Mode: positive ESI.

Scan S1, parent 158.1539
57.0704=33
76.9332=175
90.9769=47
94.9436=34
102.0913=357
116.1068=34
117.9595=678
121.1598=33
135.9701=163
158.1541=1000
C9H20NO+; most likely C9H19NO as [M+H]+. No structure assigned. Elutes at 553 s.

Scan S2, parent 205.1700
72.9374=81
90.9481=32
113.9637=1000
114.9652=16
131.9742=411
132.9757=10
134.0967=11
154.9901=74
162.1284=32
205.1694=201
Composition C13H21N2+; not identified further. This scan alone may not settle the call. Some main peaks are unassigned, so the spectrum may be mixed. Elutes at 560 s.

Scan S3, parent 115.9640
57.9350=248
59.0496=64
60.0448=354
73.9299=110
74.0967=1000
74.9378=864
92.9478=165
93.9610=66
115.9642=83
Reads as inorganic or metal-containing ion. This scan alone may not settle the call. (p = 0.78). Elutes at 578 s.

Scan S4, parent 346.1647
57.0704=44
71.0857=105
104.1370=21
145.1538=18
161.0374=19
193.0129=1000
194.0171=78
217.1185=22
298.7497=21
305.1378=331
Formula candidates: C19H24NO5+ (score 0.85, explains 65%). Under C19H24NO5+: assigned ions: 305.1378 C17H21O5+, 193.0129 C9H5O5+, 71.0857 C5H11+, 57.0704 C4H9+. Elutes at 608 s.

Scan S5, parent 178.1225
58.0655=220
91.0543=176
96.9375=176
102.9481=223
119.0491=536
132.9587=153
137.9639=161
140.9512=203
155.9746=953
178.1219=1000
Composition C11H16NO+; not identified further. This scan alone may not settle the call. Elutes at 709 s.

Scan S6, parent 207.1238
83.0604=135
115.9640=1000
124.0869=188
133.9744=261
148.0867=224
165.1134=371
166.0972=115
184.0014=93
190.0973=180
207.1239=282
Composition C10H15N4O+; not identified further. This scan alone may not settle the call. Elutes at 709 s.

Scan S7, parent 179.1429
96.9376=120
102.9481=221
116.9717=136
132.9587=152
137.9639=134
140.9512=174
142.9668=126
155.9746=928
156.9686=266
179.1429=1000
Reads as inorganic or metal-containing ion. This scan alone may not settle the call. (p = 0.78). Elutes at 710 s.

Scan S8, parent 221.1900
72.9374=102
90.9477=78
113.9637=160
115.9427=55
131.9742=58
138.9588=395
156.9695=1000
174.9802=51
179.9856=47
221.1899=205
Reads as inorganic or metal-containing ion. (p = 0.80). Elutes at 711 s.

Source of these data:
Source: Rattus
Instrument: Q Exactive
Preparation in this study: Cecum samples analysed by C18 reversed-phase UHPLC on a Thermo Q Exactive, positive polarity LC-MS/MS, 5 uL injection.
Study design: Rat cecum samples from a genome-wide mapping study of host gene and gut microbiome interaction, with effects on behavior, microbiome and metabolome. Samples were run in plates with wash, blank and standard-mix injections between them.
Material: cecum
Method: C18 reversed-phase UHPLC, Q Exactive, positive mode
Project: SEED - Rat Cecum
